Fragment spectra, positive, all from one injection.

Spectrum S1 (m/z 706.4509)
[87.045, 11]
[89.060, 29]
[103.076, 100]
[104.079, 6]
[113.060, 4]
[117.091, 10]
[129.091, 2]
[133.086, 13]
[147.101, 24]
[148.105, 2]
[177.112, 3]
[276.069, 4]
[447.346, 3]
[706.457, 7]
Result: Tentative composition C32H68NO15+. (p = 0.78). Observed at 4.0 min.
Peaks:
m/z 87.045 C4H7O2+
m/z 89.060 C4H9O2+
m/z 103.076 C5H11O2+
m/z 117.091 C6H13O2+
m/z 133.086 C6H13O3+
m/z 147.101 C7H15O3+
m/z 706.457 precursor
Structure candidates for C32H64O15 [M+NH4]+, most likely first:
C=CCOCCOCCOCCOCCOCCOCCOCCOCCOCCOCCOCCOCCOCCOCCOC, p=30%
COCCOCCOCCOCCOCCOCCOCCOCCOCCOCCOCCOCCOCCOC1CCCCO1 (in silico), p=3%
C=C(C)OCCOCCOCCOCCOCCOCCOCCOCCOCCOCCOCCOCCOCCOCCOC (in silico), p=3%
none of these, p=64%

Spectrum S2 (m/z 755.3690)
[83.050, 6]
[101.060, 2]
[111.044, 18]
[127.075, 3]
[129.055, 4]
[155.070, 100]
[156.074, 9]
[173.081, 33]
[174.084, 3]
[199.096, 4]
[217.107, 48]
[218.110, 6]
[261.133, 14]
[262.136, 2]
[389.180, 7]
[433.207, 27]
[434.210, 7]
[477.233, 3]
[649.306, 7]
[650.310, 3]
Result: C34H59O18+; most likely C34H58O18 as [M+H]+. No structure assigned. (p = 0.72). Observed at 4.2 min.
Peaks:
m/z 83.050 C5H7O+
m/z 111.044 C6H7O2+
m/z 173.081 C8H13O4+
m/z 199.096 C10H15O4+
m/z 217.107 C10H17O5+
m/z 261.133 C12H21O6+
m/z 433.207 C20H33O10+
m/z 649.306 C30H49O15+

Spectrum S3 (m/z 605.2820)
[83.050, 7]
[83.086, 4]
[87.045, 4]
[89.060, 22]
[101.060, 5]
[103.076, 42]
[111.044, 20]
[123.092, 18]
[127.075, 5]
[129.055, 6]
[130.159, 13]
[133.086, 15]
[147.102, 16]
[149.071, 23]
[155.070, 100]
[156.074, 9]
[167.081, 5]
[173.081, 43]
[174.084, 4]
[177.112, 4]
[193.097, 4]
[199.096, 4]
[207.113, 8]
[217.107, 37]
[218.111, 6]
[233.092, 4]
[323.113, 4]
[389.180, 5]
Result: Tentative composition C28H45O14+. A better scan would help confirm this. (p = 0.73). Observed at 4.1 min.
Peaks:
m/z 83.050 C5H7O+
m/z 83.086 C6H11+
m/z 89.060 C4H9O2+
m/z 101.060 C5H9O2+
m/z 103.076 C5H11O2+
m/z 111.044 C6H7O2+
m/z 127.075 C7H11O2+
m/z 129.055 C6H9O3+
m/z 133.086 C6H13O3+
m/z 147.102 C7H15O3+
m/z 173.081 C8H13O4+
m/z 217.107 C10H17O5+
m/z 323.113 C16H19O7+
m/z 389.180 C18H29O9+

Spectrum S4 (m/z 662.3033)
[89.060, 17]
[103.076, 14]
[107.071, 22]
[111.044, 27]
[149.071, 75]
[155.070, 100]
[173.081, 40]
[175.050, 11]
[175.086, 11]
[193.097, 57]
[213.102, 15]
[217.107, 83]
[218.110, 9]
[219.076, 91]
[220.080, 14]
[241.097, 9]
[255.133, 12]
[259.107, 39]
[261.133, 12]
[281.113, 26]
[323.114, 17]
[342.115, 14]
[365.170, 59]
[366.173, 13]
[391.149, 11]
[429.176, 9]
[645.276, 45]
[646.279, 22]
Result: Tentative composition C31H44N5O11+. (p = 0.63). Observed at 4.2 min.
Peaks:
m/z 89.060 C4H9O2+
m/z 103.076 C5H11O2+
m/z 107.071 C4H11O3+
m/z 111.044 C6H7O2+
m/z 149.071 C8H9N2O+
m/z 175.050 C9H7N2O2+
m/z 193.097 C10H13N2O2+
m/z 213.102 C13H13N2O+
m/z 219.076 C11H11N2O3+
m/z 645.276 C31H41N4O11+ loss of NH3

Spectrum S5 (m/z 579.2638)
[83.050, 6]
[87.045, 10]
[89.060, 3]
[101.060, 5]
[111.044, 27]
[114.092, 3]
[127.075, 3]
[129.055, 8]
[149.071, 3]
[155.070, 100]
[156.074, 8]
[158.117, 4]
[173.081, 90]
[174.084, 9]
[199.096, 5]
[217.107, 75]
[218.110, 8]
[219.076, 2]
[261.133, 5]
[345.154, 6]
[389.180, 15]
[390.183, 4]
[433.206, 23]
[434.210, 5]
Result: C26H43O14+; most likely C26H42O14 as [M+H]+. No structure assigned. (p = 0.72). Observed at 4.1 min.
Peaks:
m/z 83.050 C5H7O+
m/z 87.045 C4H7O2+
m/z 101.060 C5H9O2+
m/z 111.044 C6H7O2+
m/z 129.055 C6H9O3+
m/z 173.081 C8H13O4+
m/z 199.096 C10H15O4+
m/z 217.107 C10H17O5+
m/z 261.133 C12H21O6+
m/z 345.154 C16H25O8+
m/z 389.180 C18H29O9+
m/z 433.206 C20H33O10+
Structure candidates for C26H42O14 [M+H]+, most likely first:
O=C(O)CCCCC(=O)OCCOCCOC(=O)CCCCC(=O)OCCOCCOC(=O)CCCCC(=O)O (in silico), p=18%
none of these, p=82%

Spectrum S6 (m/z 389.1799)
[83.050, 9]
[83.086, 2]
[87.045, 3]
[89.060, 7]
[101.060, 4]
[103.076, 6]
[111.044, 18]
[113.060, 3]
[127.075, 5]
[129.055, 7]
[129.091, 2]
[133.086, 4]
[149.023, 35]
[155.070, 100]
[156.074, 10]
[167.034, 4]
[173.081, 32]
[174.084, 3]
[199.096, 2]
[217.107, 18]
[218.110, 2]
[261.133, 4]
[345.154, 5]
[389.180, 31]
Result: Tentative composition C18H29O9+. Possibly formed in the source. (p = 0.85). Observed at 4.2 min.
Peaks:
m/z 83.050 C5H7O+
m/z 89.060 C4H9O2+
m/z 103.076 C5H11O2+
m/z 111.044 C6H7O2+
m/z 127.075 C7H11O2+
m/z 129.055 C6H9O3+
m/z 133.086 C6H13O3+
m/z 149.023 C8H5O3+
m/z 173.081 C8H13O4+
m/z 217.107 C10H17O5+
m/z 345.154 C16H25O8+ loss of C2H4O
m/z 389.180 precursor

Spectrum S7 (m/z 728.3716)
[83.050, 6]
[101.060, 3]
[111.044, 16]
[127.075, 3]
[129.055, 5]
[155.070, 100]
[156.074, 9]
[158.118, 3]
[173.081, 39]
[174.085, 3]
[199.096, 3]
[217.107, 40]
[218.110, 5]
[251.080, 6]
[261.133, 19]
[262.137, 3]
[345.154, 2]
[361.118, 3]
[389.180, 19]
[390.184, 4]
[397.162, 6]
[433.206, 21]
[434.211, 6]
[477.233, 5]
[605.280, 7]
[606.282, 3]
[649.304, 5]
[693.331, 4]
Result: Tentative composition C32H58NO17+. (p = 0.56). Observed at 4.2 min.
Peaks:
m/z 83.050 C5H7O+
m/z 111.044 C6H7O2+
m/z 129.055 C6H9O3+
m/z 173.081 C8H13O4+
m/z 217.107 C10H17O5+
m/z 261.133 C12H21O6+
m/z 433.206 C20H33O10+
m/z 477.233 C22H37O11+
m/z 649.304 C30H49O15+ loss of C2H9NO2
Structure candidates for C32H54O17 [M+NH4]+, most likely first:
O=C(CCCCC(=O)OCCOCCOC(=O)CCCCC(=O)OCCOCCOC(=O)CCCCC(=O)OCCOCCO)OCCO (in silico), p=19%
none of these, p=81%

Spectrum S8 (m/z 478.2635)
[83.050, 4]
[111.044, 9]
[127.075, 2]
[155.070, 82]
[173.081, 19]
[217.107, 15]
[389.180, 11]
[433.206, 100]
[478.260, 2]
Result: C22H40NO10+; most likely C22H36O10 as [M+NH4]+. No structure assigned. A better scan would help confirm this. (p = 0.78). Observed at 4.0 min.
Peaks:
m/z 111.044 C6H7O2+
m/z 173.081 C8H13O4+
m/z 217.107 C10H17O5+
m/z 389.180 C18H29O9+ loss of C4H11NO
m/z 433.206 C20H33O10+ loss of C2H7N

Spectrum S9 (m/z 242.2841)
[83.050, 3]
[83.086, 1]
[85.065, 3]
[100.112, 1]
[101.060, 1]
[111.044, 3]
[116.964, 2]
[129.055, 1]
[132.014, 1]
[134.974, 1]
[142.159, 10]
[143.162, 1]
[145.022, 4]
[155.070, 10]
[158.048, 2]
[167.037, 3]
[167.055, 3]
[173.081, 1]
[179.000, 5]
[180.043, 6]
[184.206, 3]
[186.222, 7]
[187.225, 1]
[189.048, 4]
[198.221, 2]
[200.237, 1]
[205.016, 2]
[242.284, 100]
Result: [M]+ of C16H36N; a weak lead is Tetrabutylammonium, CCCC[N+](CCCC)(CCCC)CCCC or something close to it. Observed at 4.2 min.

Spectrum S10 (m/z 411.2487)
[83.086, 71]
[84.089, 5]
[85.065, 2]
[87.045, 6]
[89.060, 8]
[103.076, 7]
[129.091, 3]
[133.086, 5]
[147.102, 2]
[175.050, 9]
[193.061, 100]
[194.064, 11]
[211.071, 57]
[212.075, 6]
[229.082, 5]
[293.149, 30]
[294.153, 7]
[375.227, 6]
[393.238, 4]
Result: Candidate ion formulas, none certain: C21H35N2O6+, score 0.70. The first would be C21H34N2O6 as [M+H]+. If C21H35N2O6+: assigned ions: 393.238 C21H33N2O5+, 375.227 C21H31N2O4+, 293.149 C15H21N2O4+, 229.082 C9H13N2O5+, 211.071 C9H11N2O4+, 193.061 C9H9N2O3+, 175.050 C9H7N2O2+, 103.076 C5H11O2+, 87.045 C4H7O2+, 83.086 C6H11+. Observed at 4.2 min.

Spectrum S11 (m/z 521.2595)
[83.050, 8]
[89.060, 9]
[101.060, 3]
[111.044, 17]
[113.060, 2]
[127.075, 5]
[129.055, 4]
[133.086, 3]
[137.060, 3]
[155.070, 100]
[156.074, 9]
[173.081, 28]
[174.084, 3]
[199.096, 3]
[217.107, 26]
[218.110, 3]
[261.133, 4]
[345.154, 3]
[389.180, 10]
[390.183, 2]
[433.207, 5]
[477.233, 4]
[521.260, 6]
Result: C24H41O12+; most likely C24H40O12 as [M+H]+. No structure assigned. Likely class: Carboxylic acids and derivatives. (p = 0.77). Observed at 4.2 min.
Peaks:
m/z 83.050 C5H7O+
m/z 89.060 C4H9O2+
m/z 111.044 C6H7O2+
m/z 127.075 C7H11O2+
m/z 173.081 C8H13O4+
m/z 217.107 C10H17O5+
m/z 261.133 C12H21O6+
m/z 389.180 C18H29O9+
m/z 433.207 C20H33O10+ loss of C4H8O2
m/z 521.260 precursor

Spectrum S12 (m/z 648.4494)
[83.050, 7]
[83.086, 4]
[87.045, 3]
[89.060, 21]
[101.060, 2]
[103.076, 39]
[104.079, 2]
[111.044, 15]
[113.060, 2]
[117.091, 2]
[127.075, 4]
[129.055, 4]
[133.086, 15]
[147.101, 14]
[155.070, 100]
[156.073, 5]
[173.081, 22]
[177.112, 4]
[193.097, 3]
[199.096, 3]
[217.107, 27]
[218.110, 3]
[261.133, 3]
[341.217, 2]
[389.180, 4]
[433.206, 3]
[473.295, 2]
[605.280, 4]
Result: Fragments with one fitting formula: 89.060 C4H9O2+. Possible markers: 89.060 (polyethylene glycol unit). Candidate ion formulas, none certain: C37H62NO8+, score 0.40. Observed at 4.2 min.

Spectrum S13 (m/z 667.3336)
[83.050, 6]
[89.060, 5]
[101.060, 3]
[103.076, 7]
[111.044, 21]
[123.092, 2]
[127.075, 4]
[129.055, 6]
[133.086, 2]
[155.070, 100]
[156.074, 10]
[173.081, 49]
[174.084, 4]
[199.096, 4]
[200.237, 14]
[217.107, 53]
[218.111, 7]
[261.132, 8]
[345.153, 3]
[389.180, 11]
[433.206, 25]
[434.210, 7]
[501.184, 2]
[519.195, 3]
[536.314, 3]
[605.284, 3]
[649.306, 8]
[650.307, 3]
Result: Fragments with one fitting formula: 89.060 C4H9O2+. Candidate ion formulas, none certain: C32H51N4O9S+, score 0.10. Observed at 4.2 min.

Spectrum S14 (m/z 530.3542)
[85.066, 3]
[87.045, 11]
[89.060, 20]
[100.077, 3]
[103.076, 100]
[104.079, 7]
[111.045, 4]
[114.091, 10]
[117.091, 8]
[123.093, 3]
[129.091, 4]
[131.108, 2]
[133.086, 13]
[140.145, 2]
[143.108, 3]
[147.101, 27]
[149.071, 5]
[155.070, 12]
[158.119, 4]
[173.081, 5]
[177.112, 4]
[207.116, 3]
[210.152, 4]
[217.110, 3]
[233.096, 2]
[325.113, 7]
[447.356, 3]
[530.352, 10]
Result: [M+NH4]+ of C24H48O11; best candidate, uncertain: C=CCOCCOCCOCCOCCOCCOCCOCCOCCOCCOCCOC. (p = 0.52). Observed at 4.2 min.
Peaks:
m/z 87.045 C4H7O2+
m/z 89.060 C4H9O2+
m/z 103.076 C5H11O2+
m/z 117.091 C6H13O2+
m/z 129.091 C7H13O2+
m/z 133.086 C6H13O3+
m/z 147.101 C7H15O3+
m/z 173.081 C8H13O4+
m/z 530.352 precursor
Structure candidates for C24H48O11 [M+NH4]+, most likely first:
C=CCOCCOCCOCCOCCOCCOCCOCCOCCOCCOCCOC, p=52%
C=COCCCOCCOCCOCCOCCOCCOCCOCCOCCOCCOC, p=3%
none of these, p=45%

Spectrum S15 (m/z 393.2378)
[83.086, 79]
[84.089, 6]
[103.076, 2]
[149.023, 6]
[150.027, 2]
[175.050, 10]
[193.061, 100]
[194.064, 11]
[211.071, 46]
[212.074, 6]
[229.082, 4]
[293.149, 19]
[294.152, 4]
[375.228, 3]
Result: Candidate ion formulas, none certain: C21H33N2O5+, score 0.66. The first would be C21H32N2O5 as [M+H]+. If C21H33N2O5+: assigned ions: 293.149 C15H21N2O4+, 229.082 C9H13N2O5+, 211.071 C9H11N2O4+, 193.061 C9H9N2O3+, 175.050 C9H7N2O2+, 149.023 C8H5O3+, 83.086 C6H11+. Observed at 4.2 min.

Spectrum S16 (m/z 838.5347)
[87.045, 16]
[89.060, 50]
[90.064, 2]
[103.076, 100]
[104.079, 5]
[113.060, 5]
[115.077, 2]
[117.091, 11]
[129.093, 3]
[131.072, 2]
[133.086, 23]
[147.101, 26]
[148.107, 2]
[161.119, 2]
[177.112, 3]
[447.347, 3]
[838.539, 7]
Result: C38H80NO18+; most likely C38H76O18 as [M+NH4]+. No structure assigned. (p = 0.75). Observed at 4.2 min.
Peaks:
m/z 87.045 C4H7O2+
m/z 89.060 C4H9O2+
m/z 103.076 C5H11O2+
m/z 113.060 C6H9O2+
m/z 117.091 C6H13O2+
m/z 133.086 C6H13O3+
m/z 147.101 C7H15O3+
m/z 838.539 precursor
Structure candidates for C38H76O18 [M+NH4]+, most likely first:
C=CCOCCOCCOCCOCCOCCOCCOCCOCCOCCOCCOCCOCCOCCOCCOCCOCCOCCOC, p=32%
C=COCCCOCCOCCOCCOCCOCCOCCOCCOCCOCCOCCOCCOCCOCCOCCOCCOCCOC, p=5%
none of these, p=63%

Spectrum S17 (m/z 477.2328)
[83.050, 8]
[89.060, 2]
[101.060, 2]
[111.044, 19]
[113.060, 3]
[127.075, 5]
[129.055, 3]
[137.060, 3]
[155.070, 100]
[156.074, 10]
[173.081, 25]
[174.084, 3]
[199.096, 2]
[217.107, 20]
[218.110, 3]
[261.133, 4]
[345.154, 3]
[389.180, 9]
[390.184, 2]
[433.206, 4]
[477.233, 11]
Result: C22H37O11+; most likely C22H36O11 as [M+H]+. No structure assigned. (p = 0.79). Observed at 4.1 min.
Peaks:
m/z 83.050 C5H7O+
m/z 111.044 C6H7O2+
m/z 127.075 C7H11O2+
m/z 173.081 C8H13O4+
m/z 217.107 C10H17O5+
m/z 261.133 C12H21O6+
m/z 389.180 C18H29O9+ loss of C4H8O2
m/z 433.206 C20H33O10+ loss of C2H4O
m/z 477.233 precursor
Structure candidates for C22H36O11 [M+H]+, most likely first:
O=C1CCCCC(=O)OCCOCCOC(=O)CCCCC(=O)OCCOCCOCCO1 (in silico), p=20%
none of these, p=80%

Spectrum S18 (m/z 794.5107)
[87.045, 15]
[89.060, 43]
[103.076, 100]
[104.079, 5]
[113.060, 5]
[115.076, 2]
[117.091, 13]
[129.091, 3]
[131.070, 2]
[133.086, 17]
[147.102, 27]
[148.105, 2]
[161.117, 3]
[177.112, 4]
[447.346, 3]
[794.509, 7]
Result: Tentative composition C36H76NO17+. (p = 0.78). Observed at 4.1 min.
Peaks:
m/z 87.045 C4H7O2+
m/z 89.060 C4H9O2+
m/z 103.076 C5H11O2+
m/z 113.060 C6H9O2+
m/z 117.091 C6H13O2+
m/z 133.086 C6H13O3+
m/z 147.102 C7H15O3+
m/z 794.509 precursor
Structure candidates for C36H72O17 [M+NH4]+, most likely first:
C=CCOCCOCCOCCOCCOCCOCCOCCOCCOCCOCCOCCOCCOCCOCCOCCOCCOC, p=39%
C=COCCCOCCOCCOCCOCCOCCOCCOCCOCCOCCOCCOCCOCCOCCOCCOCCOC, p=6%
none of these, p=55%

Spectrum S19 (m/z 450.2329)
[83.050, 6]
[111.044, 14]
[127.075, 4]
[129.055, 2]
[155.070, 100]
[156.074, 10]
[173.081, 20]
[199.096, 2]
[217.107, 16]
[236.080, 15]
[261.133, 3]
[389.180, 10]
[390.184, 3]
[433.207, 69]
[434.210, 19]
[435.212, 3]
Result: [M+NH4]+ of C20H32O10, probably 1,4,7,14,17,20-hexaoxacyclohexacosane-8,13,21,26-tetrone, O=C1CCCCC(=O)OCCOCCOC(=O)CCCCC(=O)OCCOCCO1. Likely class: Carboxylic acids and derivatives. (p = 0.74). Observed at 4.1 min.
Peaks:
m/z 83.050 C5H7O+
m/z 111.044 C6H7O2+
m/z 173.081 C8H13O4+
m/z 217.107 C10H17O5+
m/z 236.080 C8H14NO7+
m/z 389.180 C18H29O9+ loss of C2H7NO
m/z 433.207 C20H33O10+ loss of NH3
Structure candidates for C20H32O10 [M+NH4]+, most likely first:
1,4,7,14,17,20-hexaoxacyclohexacosane-8,13,21,26-tetrone, O=C1CCCCC(=O)OCCOCCOC(=O)CCCCC(=O)OCCOCCO1, p=74%
none of these, p=26%

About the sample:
Species: Homo sapiens
MS platform: Q Exactive
Study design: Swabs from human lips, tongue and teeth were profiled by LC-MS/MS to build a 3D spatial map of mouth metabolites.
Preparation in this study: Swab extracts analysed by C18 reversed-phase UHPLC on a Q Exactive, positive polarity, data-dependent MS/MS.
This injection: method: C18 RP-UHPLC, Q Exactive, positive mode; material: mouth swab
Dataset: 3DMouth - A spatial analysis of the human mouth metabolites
